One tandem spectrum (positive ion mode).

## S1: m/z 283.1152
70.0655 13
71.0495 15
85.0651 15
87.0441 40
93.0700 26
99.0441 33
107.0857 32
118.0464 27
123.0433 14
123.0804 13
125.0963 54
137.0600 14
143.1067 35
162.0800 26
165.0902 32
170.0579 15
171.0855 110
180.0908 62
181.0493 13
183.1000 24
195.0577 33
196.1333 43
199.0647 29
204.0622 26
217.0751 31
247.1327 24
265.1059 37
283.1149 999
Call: Losses from the precursor: H2O to 265.1059. Small ions: 107.0857 C8H11+, 99.0441 C5H7O2+, 93.0700 C7H9+, 87.0441 C4H7O2+, 85.0651 C5H9O+, 71.0495 C4H7O+, 70.0655 C4H8N+. Retention time: 0.9 min.

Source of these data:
Species: Homo sapiens
Instrument: Q Exactive
Extract: ethanol-water (9:1)
Time: day 7
Material: oral cavity swab
Method: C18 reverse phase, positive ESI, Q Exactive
